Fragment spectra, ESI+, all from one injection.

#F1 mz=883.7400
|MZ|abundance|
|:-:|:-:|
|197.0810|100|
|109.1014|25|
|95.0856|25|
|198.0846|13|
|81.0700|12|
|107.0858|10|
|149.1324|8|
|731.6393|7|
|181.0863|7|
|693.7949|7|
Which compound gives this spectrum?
Tentatively Ubiquinol, COc1c(O)c(C)c(CC=C(C)CCC=C(C)CCC=C(C)CCC=C(C)CCC=C(C)CCC=C(C)CCC=C(C)CCC=C(C)CCC=C(C)CCC=C(C)C)c(O)c1OC (C59H92O4, [M+NH4]+). What was isolated is the M+1 isotope of that ion. RT 1312 s.

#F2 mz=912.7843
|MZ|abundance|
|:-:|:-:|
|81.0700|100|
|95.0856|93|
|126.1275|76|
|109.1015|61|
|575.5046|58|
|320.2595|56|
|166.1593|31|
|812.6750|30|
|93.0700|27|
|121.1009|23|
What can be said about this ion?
Small ions: 166.1593 C11H20N+, 126.1275 C8H16N+, 121.1009 C9H13+, 109.1015 C8H13+, 95.0856 C7H11+, 93.0700 C7H9+, 81.0700 C6H9+. RT 1329 s.

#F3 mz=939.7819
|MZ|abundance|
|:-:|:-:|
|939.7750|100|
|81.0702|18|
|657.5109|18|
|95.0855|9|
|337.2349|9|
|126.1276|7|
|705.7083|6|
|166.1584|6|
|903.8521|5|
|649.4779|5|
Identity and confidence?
Small ions: 166.1584 C11H20N+, 126.1276 C8H16N+, 95.0855 C7H11+, 81.0702 C6H9+. RT 1356 s.

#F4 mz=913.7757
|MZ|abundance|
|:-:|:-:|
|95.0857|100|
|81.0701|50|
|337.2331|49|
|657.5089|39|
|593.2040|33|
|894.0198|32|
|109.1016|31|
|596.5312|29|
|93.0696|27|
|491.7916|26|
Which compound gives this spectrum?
Small ions: 109.1016 C8H13+, 95.0857 C7H11+, 93.0696 C7H9+, 81.0701 C6H9+. RT 1372 s.

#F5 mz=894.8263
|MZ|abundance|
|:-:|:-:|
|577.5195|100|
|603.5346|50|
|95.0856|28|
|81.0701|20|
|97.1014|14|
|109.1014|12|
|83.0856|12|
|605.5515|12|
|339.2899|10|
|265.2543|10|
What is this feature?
Small ions: 109.1014 C8H13+, 97.1014 C7H13+, 95.0856 C7H11+, 83.0856 C6H11+, 81.0701 C6H9+. RT 1338 s.

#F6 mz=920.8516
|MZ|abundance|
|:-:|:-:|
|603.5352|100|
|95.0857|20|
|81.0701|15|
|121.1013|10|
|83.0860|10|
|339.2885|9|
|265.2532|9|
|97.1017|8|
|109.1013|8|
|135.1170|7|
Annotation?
Small ions: 135.1170 C10H15+, 121.1013 C9H13+, 109.1013 C8H13+, 97.1017 C7H13+, 95.0857 C7H11+, 83.0860 C6H11+, 81.0701 C6H9+. RT 1313 s.

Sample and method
Source: Serratia plymuthica
MS platform: Q-Exactive
Preparation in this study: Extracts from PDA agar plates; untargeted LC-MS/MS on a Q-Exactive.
Sample metadata: treatment: monoculture; medium: PDA agar
Dataset: Fusarium - Serratia Interaction
